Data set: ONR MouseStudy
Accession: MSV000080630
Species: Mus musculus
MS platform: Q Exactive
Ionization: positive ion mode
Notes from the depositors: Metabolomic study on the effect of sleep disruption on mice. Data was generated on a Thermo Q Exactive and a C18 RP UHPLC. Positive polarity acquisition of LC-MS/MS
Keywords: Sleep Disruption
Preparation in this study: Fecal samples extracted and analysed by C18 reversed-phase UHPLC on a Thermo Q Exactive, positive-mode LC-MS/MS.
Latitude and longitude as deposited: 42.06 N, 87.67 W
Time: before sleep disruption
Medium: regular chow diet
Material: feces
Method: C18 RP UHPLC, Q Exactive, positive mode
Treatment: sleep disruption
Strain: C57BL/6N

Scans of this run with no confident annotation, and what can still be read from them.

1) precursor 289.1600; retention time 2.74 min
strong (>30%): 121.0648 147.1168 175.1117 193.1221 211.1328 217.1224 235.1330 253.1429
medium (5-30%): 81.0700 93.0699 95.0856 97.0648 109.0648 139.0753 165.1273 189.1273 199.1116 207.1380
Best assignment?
Low-mass fragments fit 147.1168 C11H15+, 95.0856 C7H11+, 93.0699 C7H9+, 81.0700 C6H9+.

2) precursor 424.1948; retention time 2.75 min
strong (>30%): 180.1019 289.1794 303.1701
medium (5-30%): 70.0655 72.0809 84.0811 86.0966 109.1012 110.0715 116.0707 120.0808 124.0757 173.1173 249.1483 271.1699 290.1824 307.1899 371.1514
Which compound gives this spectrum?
Candidate ion formulas, none certain: C21H30NO8+ (96% of fragment height). Low-mass fragments fit 120.0808 C8H10N+, 116.0707 C5H10NO2+, 109.1012 C8H13+, 86.0966 C5H12N+, 84.0811 C5H10N+, 72.0809 C4H10N+, 70.0655 C4H8N+. Often a marker: 120.0808 (phenylalanine immonium), 86.0966 (leucine or isoleucine immonium), 84.0811 (lysine or pipecolate immonium); isomers are possible.

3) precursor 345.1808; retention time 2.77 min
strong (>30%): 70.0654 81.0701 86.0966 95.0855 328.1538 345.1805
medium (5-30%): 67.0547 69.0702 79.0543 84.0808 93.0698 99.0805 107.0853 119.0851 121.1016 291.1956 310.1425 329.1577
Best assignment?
Candidate ion formulas, none certain: C19H25N2O4+ (86% of fragment height). Under C19H25N2O4+: fragments: 328.1538 C19H22NO4+, 310.1425 C19H20NO3+, 119.0851 C9H11+, 107.0853 C8H11+, 99.0805 C6H11O+, 95.0855 C7H11+, 93.0698 C7H9+, 86.0966 C5H12N+, 84.0808 C5H10N+, 81.0701 C6H9+, 79.0543 C6H7+, 70.0654 C4H8N+, 69.0702 C5H9+, 67.0547 C5H7+. Losses from the precursor: NH3 to 328.1538, H2O + NH3 to 310.1425.

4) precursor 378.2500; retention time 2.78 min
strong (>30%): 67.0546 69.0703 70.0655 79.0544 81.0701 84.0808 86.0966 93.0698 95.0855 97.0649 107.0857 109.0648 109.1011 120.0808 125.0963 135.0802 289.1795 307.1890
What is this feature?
Tentative composition C18H36NO7+.
Peak assignments: 307.1890: C18H27O4+ (H9NO3 lost) | 289.1795: C18H25O3+ (H11NO4 lost) | 135.0802: C9H11O+ | 125.0963: C8H13O+ | 109.1011: C8H13+ | 109.0648: C7H9O+ | 107.0857: C8H11+ | 97.0649: C6H9O+ | 95.0855: C7H11+ | 93.0698: C7H9+ | 81.0701: C6H9+ | 79.0544: C6H7+ | 69.0703: C5H9+ | 67.0546: C5H7+

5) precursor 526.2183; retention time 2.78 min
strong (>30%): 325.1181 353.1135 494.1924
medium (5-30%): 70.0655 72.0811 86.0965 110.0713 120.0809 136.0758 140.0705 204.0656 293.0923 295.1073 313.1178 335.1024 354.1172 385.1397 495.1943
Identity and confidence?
Tentative composition C27H32N3O8+.
Peak assignments: 494.1924: C26H28N3O7+ (CH4O lost) | 385.1397: C20H21N2O6+ | 353.1135: C19H17N2O5+ | 335.1024: C19H15N2O4+ | 325.1181: C18H17N2O4+ | 313.1178: C17H17N2O4+ | 295.1073: C17H15N2O3+ | 293.0923: C17H13N2O3+ | 204.0656: C11H10NO3+ | 140.0705: C7H10NO2+ | 136.0758: C8H10NO+ | 120.0809: C8H10N+ | 110.0713: C5H8N3+ | 86.0965: C5H12N+ | 72.0811: C4H10N+ | 70.0655: C4H8N+

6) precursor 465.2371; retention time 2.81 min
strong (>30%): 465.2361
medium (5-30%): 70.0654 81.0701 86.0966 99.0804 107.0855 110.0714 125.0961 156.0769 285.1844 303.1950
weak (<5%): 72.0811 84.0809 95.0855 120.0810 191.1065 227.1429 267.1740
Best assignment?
Ion C25H34N2NaO5+, likely [M+Na]+ of C25H34N2O5; structure open. Another ion of the same compound would help confirm this.
Peak assignments: 465.2361: precursor | 227.1429: C16H19O+ | 191.1065: C12H15O2+ | 125.0961: C8H13O+ | 120.0810: C8H10N+ | 107.0855: C8H11+ | 99.0804: C6H11O+ | 95.0855: C7H11+ | 86.0966: C5H12N+ | 84.0809: C5H10N+ | 81.0701: C6H9+ | 72.0811: C4H10N+ | 70.0654: C4H8N+

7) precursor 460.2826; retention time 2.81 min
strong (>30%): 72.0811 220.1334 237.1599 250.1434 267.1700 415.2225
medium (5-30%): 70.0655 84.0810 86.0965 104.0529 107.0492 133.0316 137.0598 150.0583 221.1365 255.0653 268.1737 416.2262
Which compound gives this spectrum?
Losses from the precursor: C2H7N to 415.2225. Low-mass fragments fit 86.0965 C5H12N+, 84.0810 C5H10N+, 72.0811 C4H10N+, 70.0655 C4H8N+. Often a marker: 86.0965 (leucine or isoleucine immonium), 70.0655 (proline immonium); isomers are possible.

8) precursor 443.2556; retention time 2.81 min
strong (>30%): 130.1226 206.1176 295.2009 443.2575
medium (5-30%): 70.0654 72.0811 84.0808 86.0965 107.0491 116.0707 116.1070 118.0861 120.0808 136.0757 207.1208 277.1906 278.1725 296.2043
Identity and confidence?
Ion C25H35N2O5+, likely [M+H]+ of C25H34N2O5; structure open.
Candidates for C25H34N2O5 [M+H]+, with the chance of each: O=C(CCc1ccc(O)cc1)NCCCN(CCCCO)C(=O)CCc1ccc(O)cc1 (in silico) 18% | none of these 82%
Peak assignments: 443.2575: precursor | 295.2009: C16H27N2O3+ | 277.1906: C16H25N2O2+ | 206.1176: C12H16NO2+ | 136.0757: C8H10NO+ | 130.1226: C7H16NO+ | 120.0808: C8H10N+ | 118.0861: C5H12NO2+ | 116.1070: C6H14NO+ | 116.0707: C5H10NO2+ | 107.0491: C7H7O+ | 86.0965: C5H12N+ | 84.0808: C5H10N+ | 72.0811: C4H10N+ | 70.0654: C4H8N+

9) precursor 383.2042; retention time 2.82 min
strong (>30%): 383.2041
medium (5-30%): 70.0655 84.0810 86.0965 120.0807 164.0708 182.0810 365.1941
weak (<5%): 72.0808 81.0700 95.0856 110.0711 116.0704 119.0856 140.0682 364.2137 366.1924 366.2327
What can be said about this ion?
Losses from the precursor: H2O to 365.1941. Low-mass fragments fit 120.0807 C8H10N+, 119.0856 C9H11+, 116.0704 C5H10NO2+, 95.0856 C7H11+, 86.0965 C5H12N+, 84.0810 C5H10N+, 81.0700 C6H9+, 72.0808 C4H10N+, 70.0655 C4H8N+. Often a marker: 120.0807 (phenylalanine immonium), 86.0965 (leucine or isoleucine immonium), 84.0810 (lysine or pipecolate immonium); isomers are possible.

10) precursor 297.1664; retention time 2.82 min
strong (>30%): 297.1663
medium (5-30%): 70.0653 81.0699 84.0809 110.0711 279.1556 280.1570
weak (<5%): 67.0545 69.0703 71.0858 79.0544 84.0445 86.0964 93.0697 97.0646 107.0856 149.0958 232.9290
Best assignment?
Losses from the precursor: H2O to 279.1556. Low-mass fragments fit 107.0856 C8H11+, 93.0697 C7H9+, 86.0964 C5H12N+, 84.0809 C5H10N+, 84.0445 C4H6NO+, 81.0699 C6H9+, 79.0544 C6H7+, 71.0858 C5H11+, 70.0653 C4H8N+, 69.0703 C5H9+, 67.0545 C5H7+. Often a marker: 86.0964 (leucine or isoleucine immonium), 84.0809 (lysine or pipecolate immonium), 84.0445 (glutamate or glutamine fragment); isomers are possible.

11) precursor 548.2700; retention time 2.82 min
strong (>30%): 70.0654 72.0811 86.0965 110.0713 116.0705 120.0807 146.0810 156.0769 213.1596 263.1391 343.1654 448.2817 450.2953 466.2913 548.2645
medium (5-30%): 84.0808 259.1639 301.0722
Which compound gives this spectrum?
Losses from the precursor: H3PO4 to 450.2953. Low-mass fragments fit 146.0810 C6H12NO3+, 120.0807 C8H10N+, 116.0705 C5H10NO2+, 86.0965 C5H12N+, 84.0808 C5H10N+, 72.0811 C4H10N+, 70.0654 C4H8N+. Often a marker: 120.0807 (phenylalanine immonium), 84.0808 (lysine or pipecolate immonium), 70.0654 (proline immonium); isomers are possible.

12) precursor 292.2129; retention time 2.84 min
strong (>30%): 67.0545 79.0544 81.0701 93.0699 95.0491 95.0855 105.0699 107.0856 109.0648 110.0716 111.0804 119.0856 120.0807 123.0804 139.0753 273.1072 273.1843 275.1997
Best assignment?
Composition C14H30NO5+; not identified further. This scan alone may not settle the call.
Peak assignments: 139.0753: C8H11O2+ | 123.0804: C8H11O+ | 119.0856: C9H11+ | 111.0804: C7H11O+ | 109.0648: C7H9O+ | 107.0856: C8H11+ | 105.0699: C8H9+ | 95.0855: C7H11+ | 95.0491: C6H7O+ | 93.0699: C7H9+ | 81.0701: C6H9+ | 79.0544: C6H7+ | 67.0545: C5H7+

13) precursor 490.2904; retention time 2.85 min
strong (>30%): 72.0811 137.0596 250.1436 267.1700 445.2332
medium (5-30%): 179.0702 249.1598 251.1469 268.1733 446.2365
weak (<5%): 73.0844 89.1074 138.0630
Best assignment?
Tentative composition C26H40N3O6+.
Peak assignments: 445.2332: C24H33N2O6+ (C2H7N lost) | 267.1700: C14H23N2O3+ | 250.1436: C14H20NO3+ | 249.1598: C14H21N2O2+ | 179.0702: C10H11O3+ | 137.0596: C8H9O2+ | 72.0811: C4H10N+

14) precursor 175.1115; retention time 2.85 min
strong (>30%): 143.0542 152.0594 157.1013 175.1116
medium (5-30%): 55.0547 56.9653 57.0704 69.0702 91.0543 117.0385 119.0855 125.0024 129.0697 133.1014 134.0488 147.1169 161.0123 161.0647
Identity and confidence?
Tentative composition C12H15O+. May be an in-source fragment.

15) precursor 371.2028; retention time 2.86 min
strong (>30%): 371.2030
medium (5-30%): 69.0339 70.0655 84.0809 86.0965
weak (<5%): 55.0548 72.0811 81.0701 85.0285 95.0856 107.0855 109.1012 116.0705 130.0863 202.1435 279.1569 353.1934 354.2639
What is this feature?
Candidate ion formulas, none certain: C14H31N2O9+ (95% of fragment height). Losses from the precursor: H2O to 353.1934. Low-mass fragments fit 116.0705 C5H10NO2+, 109.1012 C8H13+, 107.0855 C8H11+, 95.0856 C7H11+, 86.0965 C5H12N+, 85.0285 C4H5O2+, 84.0809 C5H10N+, 81.0701 C6H9+, 72.0811 C4H10N+, 70.0655 C4H8N+, 55.0548 C4H7+. Often a marker: 86.0965 (leucine or isoleucine immonium), 84.0809 (lysine or pipecolate immonium), 70.0655 (proline immonium); isomers are possible.

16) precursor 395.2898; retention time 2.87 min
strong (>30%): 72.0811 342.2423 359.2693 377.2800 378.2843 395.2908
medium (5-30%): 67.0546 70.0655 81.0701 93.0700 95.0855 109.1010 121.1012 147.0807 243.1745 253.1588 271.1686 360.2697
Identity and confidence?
Ion C22H39N2O4+, likely [M+H]+ of C22H38N2O4; structure open.
Peak assignments: 395.2908: precursor | 377.2800: C22H37N2O3+ (H2O lost) | 359.2693: C22H35N2O2+ (2 H2O lost) | 342.2423: C22H32NO2+ (2 H2O + NH3 lost) | 147.0807: C10H11O+ | 109.1010: C8H13+ | 95.0855: C7H11+ | 93.0700: C7H9+ | 81.0701: C6H9+ | 72.0811: C4H10N+ | 70.0655: C4H8N+ | 67.0546: C5H7+

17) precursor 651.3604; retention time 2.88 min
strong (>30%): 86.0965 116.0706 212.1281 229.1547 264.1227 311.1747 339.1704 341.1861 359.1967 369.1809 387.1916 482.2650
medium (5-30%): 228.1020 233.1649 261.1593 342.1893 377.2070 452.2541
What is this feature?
Tentative composition C32H51N4O10+.
Peak assignments: 387.1916: C21H27N2O5+ | 377.2070: C20H29N2O5+ | 369.1809: C21H25N2O4+ | 359.1967: C20H27N2O4+ | 341.1861: C20H25N2O3+ | 339.1704: C20H23N2O3+ | 311.1747: C19H23N2O2+ | 264.1227: C14H18NO4+ | 261.1593: C15H21N2O2+ | 233.1649: C14H21N2O+ | 229.1547: C11H21N2O3+ | 228.1020: C14H14NO2+ | 212.1281: C11H18NO3+ | 116.0706: C5H10NO2+ | 86.0965: C5H12N+

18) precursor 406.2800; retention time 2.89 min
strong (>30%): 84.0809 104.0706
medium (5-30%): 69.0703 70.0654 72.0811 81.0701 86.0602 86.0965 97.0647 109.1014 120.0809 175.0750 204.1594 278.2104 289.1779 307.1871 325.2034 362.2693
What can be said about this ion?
Tentative composition C20H40NO7+. This spectrum alone may not be enough to confirm it.
Peak assignments: 325.2034: C18H29O5+ (C2H11NO2 lost) | 289.1779: C18H25O3+ | 278.2104: C17H28NO2+ | 204.1594: C10H22NO3+ | 175.0750: C11H11O2+ | 109.1014: C8H13+ | 97.0647: C6H9O+ | 81.0701: C6H9+ | 69.0703: C5H9+

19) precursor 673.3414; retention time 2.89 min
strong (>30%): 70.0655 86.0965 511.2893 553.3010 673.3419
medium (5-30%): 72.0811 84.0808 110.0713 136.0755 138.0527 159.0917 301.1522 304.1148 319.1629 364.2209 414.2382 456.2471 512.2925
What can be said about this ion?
Tentative composition C32H50N4NaO10+.
Peak assignments: 673.3419: precursor | 511.2893: C26H40N4NaO5+ | 159.0917: C10H11N2+ | 138.0527: C5H9NNaO2+ | 136.0755: C8H10NO+ | 110.0713: C5H8N3+ | 86.0965: C5H12N+ | 84.0808: C5H10N+ | 72.0811: C4H10N+ | 70.0655: C4H8N+

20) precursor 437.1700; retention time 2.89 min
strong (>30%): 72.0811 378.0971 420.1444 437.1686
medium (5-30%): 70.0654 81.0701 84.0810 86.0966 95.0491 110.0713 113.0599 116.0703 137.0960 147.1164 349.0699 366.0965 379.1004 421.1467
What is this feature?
Tentative composition C24H25N2O6+. This scan alone may not settle the call.
Peak assignments: 437.1686: precursor | 420.1444: C24H22NO6+ (NH3 lost) | 378.0971: C21H16NO6+ (C3H9N lost) | 366.0965: C20H16NO6+ (C4H9N lost) | 349.0699: C20H13O6+ (C4H12N2 lost) | 147.1164: C11H15+ | 137.0960: C9H13O+ | 116.0703: C5H10NO2+ | 113.0599: C6H9O2+ | 95.0491: C6H7O+ | 86.0966: C5H12N+ | 84.0810: C5H10N+ | 81.0701: C6H9+ | 72.0811: C4H10N+ | 70.0654: C4H8N+

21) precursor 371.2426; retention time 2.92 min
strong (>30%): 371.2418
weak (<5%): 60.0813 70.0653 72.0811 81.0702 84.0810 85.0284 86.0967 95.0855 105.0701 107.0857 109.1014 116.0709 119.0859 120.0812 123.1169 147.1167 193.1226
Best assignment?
Tentative composition C16H31N6O4+. This spectrum alone may not be enough to confirm it.
Peak assignments: 371.2418: precursor | 193.1226: C12H17O2+ | 147.1167: C11H15+ | 123.1169: C9H15+ | 120.0812: C8H10N+ | 119.0859: C9H11+ | 116.0709: C5H10NO2+ | 109.1014: C8H13+ | 107.0857: C8H11+ | 105.0701: C8H9+ | 95.0855: C7H11+ | 86.0967: C5H12N+ | 85.0284: C4H5O2+ | 84.0810: C5H10N+ | 81.0702: C6H9+ | 72.0811: C4H10N+ | 70.0653: C4H8N+ | 60.0813: C3H10N+

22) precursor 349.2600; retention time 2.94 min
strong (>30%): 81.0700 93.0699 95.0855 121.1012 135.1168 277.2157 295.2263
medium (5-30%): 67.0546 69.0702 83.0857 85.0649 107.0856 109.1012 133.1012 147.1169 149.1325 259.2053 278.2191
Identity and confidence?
Low-mass fragments fit 149.1325 C11H17+, 147.1169 C11H15+, 135.1168 C10H15+, 133.1012 C10H13+, 109.1012 C8H13+, 107.0856 C8H11+, 95.0855 C7H11+, 93.0699 C7H9+, 83.0857 C6H11+, 81.0700 C6H9+, 69.0702 C5H9+, 67.0546 C5H7+.

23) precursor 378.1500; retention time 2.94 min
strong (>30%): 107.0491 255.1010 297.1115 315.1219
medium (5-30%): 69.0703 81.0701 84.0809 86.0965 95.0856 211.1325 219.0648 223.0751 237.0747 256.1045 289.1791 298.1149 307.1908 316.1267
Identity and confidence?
Low-mass fragments fit 95.0856 C7H11+, 86.0965 C5H12N+, 84.0809 C5H10N+, 81.0701 C6H9+, 69.0703 C5H9+. Often a marker: 86.0965 (leucine or isoleucine immonium); isomers are possible.

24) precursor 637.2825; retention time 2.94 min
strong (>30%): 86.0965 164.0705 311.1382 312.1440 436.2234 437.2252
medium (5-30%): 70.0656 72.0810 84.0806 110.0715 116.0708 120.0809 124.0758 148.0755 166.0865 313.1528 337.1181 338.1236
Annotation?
Ion C33H41N4O9+, likely [M+H]+ of C33H40N4O9; structure open.
Peak assignments: 338.1236: C16H20NO7+ | 337.1181: C19H17N2O4+ | 311.1382: C18H19N2O3+ | 166.0865: C9H12NO2+ | 164.0705: C9H10NO2+ | 148.0755: C9H10NO+ | 124.0758: C7H10NO+ | 120.0809: C8H10N+ | 116.0708: C5H10NO2+ | 110.0715: C5H8N3+ | 86.0965: C5H12N+ | 84.0806: C5H10N+ | 72.0810: C4H10N+ | 70.0656: C4H8N+

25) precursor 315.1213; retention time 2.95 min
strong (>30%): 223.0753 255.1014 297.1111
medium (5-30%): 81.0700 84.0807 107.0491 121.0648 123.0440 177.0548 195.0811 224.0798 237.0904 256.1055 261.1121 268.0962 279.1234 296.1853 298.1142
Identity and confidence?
Losses from the precursor: H2O to 297.1111, C2H4O2 to 255.1014. Low-mass fragments fit 84.0807 C5H10N+, 81.0700 C6H9+.
